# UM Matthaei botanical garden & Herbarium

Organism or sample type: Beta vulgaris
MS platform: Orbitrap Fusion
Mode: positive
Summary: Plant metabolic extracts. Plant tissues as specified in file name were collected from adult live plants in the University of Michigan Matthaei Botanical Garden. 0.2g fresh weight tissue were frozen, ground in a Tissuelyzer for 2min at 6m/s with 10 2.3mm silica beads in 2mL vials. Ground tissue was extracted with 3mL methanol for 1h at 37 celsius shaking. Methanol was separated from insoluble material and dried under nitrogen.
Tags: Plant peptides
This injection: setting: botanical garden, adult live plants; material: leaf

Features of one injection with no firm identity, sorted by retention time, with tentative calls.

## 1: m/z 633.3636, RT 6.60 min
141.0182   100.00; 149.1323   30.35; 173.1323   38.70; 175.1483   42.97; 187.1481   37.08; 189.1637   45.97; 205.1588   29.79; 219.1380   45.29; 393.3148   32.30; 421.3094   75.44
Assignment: Tentatively C=C1CCC2(C(=O)O)CCC3(C)C(=CCC4C5(C)CCC(OC6OC(C(=O)O)C(O)C(O)C6O)C(C)(CO)C5CCC43C)C2C1 or a related isomer (C35H52O10, [M+H]+).
Assigned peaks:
- 421.3094 C29H41O2+
- 393.3148 C28H41O+
- 219.1380 C14H19O2+
- 205.1588 C14H21O+
- 189.1637 C14H21+
- 187.1481 C14H19+
- 175.1483 C13H19+
- 173.1323 C13H17+
- 149.1323 C11H17+
- 141.0182 C6H5O4+

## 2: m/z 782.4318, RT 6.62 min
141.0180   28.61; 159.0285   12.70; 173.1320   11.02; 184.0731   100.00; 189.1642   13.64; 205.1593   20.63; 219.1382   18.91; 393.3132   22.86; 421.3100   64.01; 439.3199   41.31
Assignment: Fragments with one fitting formula: 173.1320 C13H17+.

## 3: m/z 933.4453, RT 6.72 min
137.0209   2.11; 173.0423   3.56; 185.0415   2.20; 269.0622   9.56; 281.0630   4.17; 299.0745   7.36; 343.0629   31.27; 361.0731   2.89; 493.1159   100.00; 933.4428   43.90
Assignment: Tentatively CC1(C)CCC2C(=O)CC3(C)C(=CCC4C5(C)CCC(OC6OC(C(=O)O)C(O)C(OC7OCC(O)C(O)C7O)C6OC6OC(CO)C(O)C(O)C6O)C(C)(C=O)C5CCC43C)C2C1 or a related isomer (C46H70O18, [M+Na]+).
Chance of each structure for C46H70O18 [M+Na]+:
- CC1(C)CCC2C(=O)CC3(C)C(=CCC4C5(C)CCC(OC6OC(C(=O)O)C(O)C(OC7OCC(O)C(O)C7O)C6OC6OC(CO)C(O)C(O)C6O)C(C)(C=O)C5CCC43C)C2C1: 18%
- other: 82%
Assigned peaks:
- 933.4428 precursor
- 343.0629 C12H16NaO10+
- 299.0745 C11H16NaO8+
- 281.0630 C11H14NaO7+
- 269.0622 C10H14NaO7+

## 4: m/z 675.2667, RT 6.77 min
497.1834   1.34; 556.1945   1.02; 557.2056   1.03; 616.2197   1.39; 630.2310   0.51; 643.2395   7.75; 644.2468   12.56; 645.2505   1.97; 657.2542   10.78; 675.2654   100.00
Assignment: Neutral losses: CH4O to 643.2395. Candidate ion formulas, none certain: C35H39N4O10+ (91% of fragment height).

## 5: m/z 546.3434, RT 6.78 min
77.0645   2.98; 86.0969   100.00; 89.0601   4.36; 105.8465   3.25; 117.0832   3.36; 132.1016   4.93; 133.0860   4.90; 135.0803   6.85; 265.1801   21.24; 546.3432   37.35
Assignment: Best ion formula, uncertain: C31H48NO7+.
Assigned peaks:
- 546.3432 precursor
- 265.1801 C16H25O3+
- 135.0803 C9H11O+
- 132.1016 C6H14NO2+
- 86.0969 C5H12N+

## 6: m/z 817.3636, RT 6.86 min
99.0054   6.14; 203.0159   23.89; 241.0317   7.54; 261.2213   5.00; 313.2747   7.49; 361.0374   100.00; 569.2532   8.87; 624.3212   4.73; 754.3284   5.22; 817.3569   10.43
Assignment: Best ion formula, uncertain: C40H58NaO16+.
Assigned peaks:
- 817.3569 precursor
- 361.0374 C11H14NaO12+
- 313.2747 C19H37O3+
- 261.2213 C18H29O+
- 241.0317 C8H10NaO7+
- 203.0159 C5H8NaO7+
- 99.0054 C2H4NaO3+

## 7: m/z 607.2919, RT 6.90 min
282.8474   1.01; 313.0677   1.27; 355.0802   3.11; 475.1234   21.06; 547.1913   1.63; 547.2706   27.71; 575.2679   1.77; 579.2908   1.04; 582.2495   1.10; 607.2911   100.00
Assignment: Best ion formula, uncertain: C36H39N4O5+.
Chance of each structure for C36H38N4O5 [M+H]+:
- C=Cc1c(C)c2cc3c(C=C)c(C)c(cc4nc(cc5nc(cc1[nH]2)C(C)=C5CCC(=O)O)C(CCC(=O)O)=C4C)n3CCO: 6%
- CCC1=C(C)C2=NC1=CC1=NC3=C(CC(=O)C3=C1C)C1=NC(=CC3=NC(=C2)C(C(C)OC(C)=O)=C3C)C(C)C1CCC(=O)OC (in silico): 4%
- C=CC1=C(C)c2cc3[nH]c(cc4c(CCC(=O)O)c(C)c(cc5nc(cc1n2)C(C)=C5C=C)n4CCO)c(CCC(=O)O)c3C: 3%
- other: 87%
Assigned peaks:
- 607.2911 precursor
- 575.2679 C35H35N4O4+ (CH4O lost)
- 547.2706 C34H35N4O3+ (C2H4O2 lost)

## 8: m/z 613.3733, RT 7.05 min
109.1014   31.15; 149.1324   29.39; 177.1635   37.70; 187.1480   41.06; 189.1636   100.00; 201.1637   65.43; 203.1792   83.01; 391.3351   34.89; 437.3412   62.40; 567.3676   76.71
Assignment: Tentatively CC1(C)CCC2(C(=O)O)CCC3(C)C(=CCC4C5(C)CCC(OC6OC(C(=O)O)C(O)C(O)C6O)C(C)(CO)C5CCC43C)C2C1 or a related isomer (C36H56O10, [M+H-2H2O]+). Class: Prenol lipids.
Assigned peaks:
- 567.3676 C35H51O6+ (CH2O2 lost)
- 437.3412 C30H45O2+
- 391.3351 C29H43+
- 203.1792 C15H23+
- 201.1637 C15H21+
- 189.1636 C14H21+
- 187.1480 C14H19+
- 177.1635 C13H21+
- 149.1324 C11H17+
- 109.1014 C8H13+

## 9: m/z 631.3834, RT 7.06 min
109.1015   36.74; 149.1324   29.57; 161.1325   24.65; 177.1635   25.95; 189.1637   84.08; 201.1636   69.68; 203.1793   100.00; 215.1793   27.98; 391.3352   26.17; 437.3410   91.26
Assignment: Tentatively CC1(C)CCC2(C(=O)O)CCC3(C)C(=CCC4C5(C)CCC(OC6OC(C(=O)O)C(O)C(O)C6O)C(C)(CO)C5CCC43C)C2C1 or a related isomer (C36H56O10, [M+H-H2O]+).
Chance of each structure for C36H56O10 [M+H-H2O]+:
- CC1(C)CCC2(C(=O)O)CCC3(C)C(=CCC4C5(C)CCC(OC6OC(C(=O)O)C(O)C(O)C6O)C(C)(CO)C5CCC43C)C2C1: 27%
- other: 73%
Assigned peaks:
- 437.3410 C30H45O2+
- 391.3352 C29H43+
- 215.1793 C16H23+
- 203.1793 C15H23+
- 201.1636 C15H21+
- 189.1637 C14H21+
- 177.1635 C13H21+
- 161.1325 C12H17+
- 149.1324 C11H17+
- 109.1015 C8H13+

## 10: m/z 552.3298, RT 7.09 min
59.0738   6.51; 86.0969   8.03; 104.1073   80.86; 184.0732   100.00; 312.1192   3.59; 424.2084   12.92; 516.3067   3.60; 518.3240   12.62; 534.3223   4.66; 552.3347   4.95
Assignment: Tentatively the lipid LPC 18:2;O2 (C26H50NO9P, [M+H]+).
Assigned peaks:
- 552.3347 precursor
- 534.3223 C26H49NO8P+ (H2O lost)
- 424.2084 C18H35NO8P+
- 184.0732 C5H15NO4P+
- 104.1073 C5H14NO+
- 86.0969 C5H12N+

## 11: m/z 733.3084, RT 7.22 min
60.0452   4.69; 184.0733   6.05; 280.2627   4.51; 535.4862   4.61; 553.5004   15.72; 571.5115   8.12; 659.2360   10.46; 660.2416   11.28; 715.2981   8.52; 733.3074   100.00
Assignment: Neutral losses: H2O to 715.2981. Fragments with one fitting formula: 60.0452 C2H6NO+.

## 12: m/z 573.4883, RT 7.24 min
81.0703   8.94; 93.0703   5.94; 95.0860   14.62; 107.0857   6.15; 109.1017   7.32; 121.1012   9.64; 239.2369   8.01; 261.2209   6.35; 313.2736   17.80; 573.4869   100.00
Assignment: Best ion formula, uncertain: C37H65O4+.
Assigned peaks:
- 573.4869 precursor
- 313.2736 C19H37O3+
- 261.2209 C18H29O+
- 239.2369 C16H31O+
- 121.1012 C9H13+
- 109.1017 C8H13+
- 107.0857 C8H11+
- 95.0860 C7H11+
- 93.0703 C7H9+
- 81.0703 C6H9+

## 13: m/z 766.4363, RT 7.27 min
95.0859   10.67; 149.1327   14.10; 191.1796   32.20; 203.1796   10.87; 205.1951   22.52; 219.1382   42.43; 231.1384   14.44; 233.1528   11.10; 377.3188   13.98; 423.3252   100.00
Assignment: Tentatively Pfaffoside A, CC12CCC3(C(=O)O)C(C1)C1=CCC4C5(C)CCC(OC6OC(C(=O)O)C(O)C(O)C6OC6OCC(O)C(O)C6O)C(C)(C)C5CCC4(C)C1(C)CC23 or a related isomer (C40H60O13, [M+NH4]+).
Assigned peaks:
- 423.3252 C29H43O2+
- 377.3188 C28H41+
- 233.1528 C15H21O2+
- 231.1384 C15H19O2+
- 219.1382 C14H19O2+
- 205.1951 C15H25+
- 203.1796 C15H23+
- 191.1796 C14H23+
- 149.1327 C11H17+
- 95.0859 C7H11+

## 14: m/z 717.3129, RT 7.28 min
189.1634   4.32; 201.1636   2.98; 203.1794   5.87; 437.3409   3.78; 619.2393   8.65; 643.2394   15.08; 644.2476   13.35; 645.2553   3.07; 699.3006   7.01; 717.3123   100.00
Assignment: Neutral losses: H2O to 699.3006. Candidate ion formulas, none certain: C37H49O14+ (100% of fragment height). If right, neutral C37H48O14, [M+H]+. Under C37H49O14+: main product ions: 699.3006 C37H47O13+, 645.2553 C33H41O13+, 643.2394 C33H39O13+, 619.2393 C31H39O13+, 437.3409 C30H45O2+, 203.1794 C15H23+, 201.1636 C15H21+, 189.1634 C14H21+.

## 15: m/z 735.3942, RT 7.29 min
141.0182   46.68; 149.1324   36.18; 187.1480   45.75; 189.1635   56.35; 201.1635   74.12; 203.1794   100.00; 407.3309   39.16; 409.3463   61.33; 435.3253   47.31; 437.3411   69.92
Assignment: C39H59O13+; most likely C39H58O13 as [M+H]+. No structure assigned. Class: Prenol lipids.
Assigned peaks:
- 437.3411 C30H45O2+
- 435.3253 C30H43O2+
- 409.3463 C29H45O+
- 407.3309 C29H43O+
- 203.1794 C15H23+
- 201.1635 C15H21+
- 189.1635 C14H21+
- 187.1480 C14H19+
- 149.1324 C11H17+
- 141.0182 C6H5O4+
